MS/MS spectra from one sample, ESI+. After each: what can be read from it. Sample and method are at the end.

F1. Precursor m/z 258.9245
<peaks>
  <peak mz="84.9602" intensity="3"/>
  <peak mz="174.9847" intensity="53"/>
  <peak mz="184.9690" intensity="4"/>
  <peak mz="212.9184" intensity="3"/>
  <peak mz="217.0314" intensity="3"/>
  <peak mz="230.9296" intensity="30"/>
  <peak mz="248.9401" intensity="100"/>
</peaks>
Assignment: Likely inorganic or metal-containing ion. RT 0.0 min.

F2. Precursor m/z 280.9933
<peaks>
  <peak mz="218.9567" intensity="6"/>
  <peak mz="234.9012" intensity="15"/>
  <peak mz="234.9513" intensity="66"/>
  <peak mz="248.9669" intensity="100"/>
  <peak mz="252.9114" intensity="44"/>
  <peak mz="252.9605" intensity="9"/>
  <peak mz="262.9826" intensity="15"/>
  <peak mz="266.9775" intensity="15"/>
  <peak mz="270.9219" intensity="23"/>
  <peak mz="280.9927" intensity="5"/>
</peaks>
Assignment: Likely inorganic or metal-containing ion. RT 0.0 min.

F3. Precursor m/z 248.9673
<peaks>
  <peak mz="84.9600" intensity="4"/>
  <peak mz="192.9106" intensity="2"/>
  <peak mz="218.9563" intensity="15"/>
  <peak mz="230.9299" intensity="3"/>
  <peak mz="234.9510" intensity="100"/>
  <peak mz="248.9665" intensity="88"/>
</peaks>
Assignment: Likely inorganic or metal-containing ion. RT 0.1 min.

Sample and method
Acquired on: LTQ Orbitrap
Study design: A library of pure natural compounds isolated from plants by a pharmaceutical company was analysed by LC-MS/MS to build reference spectra. Each run is a different standard; there is no experimental comparison.
Method: LTQ Orbitrap, LC-MS/MS
Run type: blank
Dataset: MSMS-Chooser-[PF076-STDS-01]
